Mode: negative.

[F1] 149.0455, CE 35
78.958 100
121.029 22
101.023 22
Best ion formula, uncertain: C5H9O5-. The spectrum may be mixed. Eluted at 2.1 min.

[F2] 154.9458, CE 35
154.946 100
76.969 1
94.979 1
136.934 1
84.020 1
Likely inorganic or metal-containing ion. (p = 0.65). Eluted at 14.1 min.

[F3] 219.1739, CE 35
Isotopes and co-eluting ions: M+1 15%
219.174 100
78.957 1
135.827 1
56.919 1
Best ion formula, uncertain: C15H23O-. Eluted at 13.9 min.

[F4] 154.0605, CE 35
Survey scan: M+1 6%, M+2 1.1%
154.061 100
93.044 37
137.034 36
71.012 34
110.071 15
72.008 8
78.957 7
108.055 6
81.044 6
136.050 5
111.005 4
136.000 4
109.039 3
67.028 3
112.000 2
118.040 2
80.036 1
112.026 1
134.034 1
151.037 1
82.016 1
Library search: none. No confident formula. Neutral losses: NH3 to 137.034, H2O to 136.050, CO2 to 110.071, CH2O2 to 108.055. Eluted at 7.2 min.

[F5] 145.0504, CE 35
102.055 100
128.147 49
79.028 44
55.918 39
Best ion formula, uncertain: C6H9O4-. Much of the strong signal is not assigned to this ion. The spectrum may be mixed. Eluted at 11.5 min.

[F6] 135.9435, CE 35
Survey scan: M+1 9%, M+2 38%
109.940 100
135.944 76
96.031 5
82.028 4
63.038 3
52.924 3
Likely inorganic or metal-containing ion. (p = 0.65). Eluted at 14.6 min.

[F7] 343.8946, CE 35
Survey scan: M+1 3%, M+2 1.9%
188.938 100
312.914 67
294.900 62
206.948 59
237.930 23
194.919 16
Likely inorganic or metal-containing ion. (p = 0.80). Eluted at 0.8 min.

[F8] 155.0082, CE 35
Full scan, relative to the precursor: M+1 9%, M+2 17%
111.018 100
The ion is C5H3N2O4-. A better scan would help confirm this. Eluted at 3.9 min.

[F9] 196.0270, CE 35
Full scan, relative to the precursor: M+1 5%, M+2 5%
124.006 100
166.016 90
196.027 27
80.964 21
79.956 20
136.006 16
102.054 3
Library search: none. No confident formula. Neutral losses: CH2O to 166.016, C2H4O2 to 136.006. Eluted at 4.8 min.

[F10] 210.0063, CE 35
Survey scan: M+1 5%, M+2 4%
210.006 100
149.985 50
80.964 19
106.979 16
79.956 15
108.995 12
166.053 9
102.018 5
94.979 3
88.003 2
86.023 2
Best ion formula, uncertain: C5H8NO6S-. The call may need more than this one scan. Much of the strong signal is not assigned to this ion. Eluted at 2.2 min.

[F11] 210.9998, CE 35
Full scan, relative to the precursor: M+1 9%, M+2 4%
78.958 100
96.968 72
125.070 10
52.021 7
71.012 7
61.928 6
The ion is C5H8O7P-. A better scan would help confirm this. Eluted at 7.6 min.

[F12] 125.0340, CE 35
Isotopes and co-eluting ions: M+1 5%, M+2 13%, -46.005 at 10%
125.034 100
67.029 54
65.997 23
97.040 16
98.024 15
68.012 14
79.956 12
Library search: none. No confident formula. Neutral losses: HCN to 98.024, CO to 97.040. Eluted at 19.4 min.

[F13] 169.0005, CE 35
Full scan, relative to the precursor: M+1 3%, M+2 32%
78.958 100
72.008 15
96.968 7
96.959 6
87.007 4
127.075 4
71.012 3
Likely inorganic or metal-containing ion. (p = 0.80). Eluted at 6.8 min.

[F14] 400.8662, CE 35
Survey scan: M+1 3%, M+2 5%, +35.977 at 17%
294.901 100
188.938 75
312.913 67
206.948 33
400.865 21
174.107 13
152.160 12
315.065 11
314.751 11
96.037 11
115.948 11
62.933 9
Likely inorganic or metal-containing ion. (p = 0.80). Eluted at 12.1 min.

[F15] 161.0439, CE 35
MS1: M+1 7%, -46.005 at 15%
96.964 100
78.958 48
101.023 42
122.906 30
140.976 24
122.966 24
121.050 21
Best ion formula, uncertain: C6H9O5-. A better scan would help confirm this. Much of the strong signal is not assigned to this ion. Eluted at 8.6 min.

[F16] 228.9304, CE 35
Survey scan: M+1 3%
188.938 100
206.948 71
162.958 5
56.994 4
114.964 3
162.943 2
Likely inorganic or metal-containing ion. (p = 0.80). Eluted at 19.0 min.

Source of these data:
Sample origin: Mus musculus
MS platform: Thermo Q Exactive Orbitrap
Study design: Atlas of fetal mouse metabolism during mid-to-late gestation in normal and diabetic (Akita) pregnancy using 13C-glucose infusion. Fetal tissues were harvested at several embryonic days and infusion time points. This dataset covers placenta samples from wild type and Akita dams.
Genotype: wild type
Method: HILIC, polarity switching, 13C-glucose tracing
Material: placenta
Sample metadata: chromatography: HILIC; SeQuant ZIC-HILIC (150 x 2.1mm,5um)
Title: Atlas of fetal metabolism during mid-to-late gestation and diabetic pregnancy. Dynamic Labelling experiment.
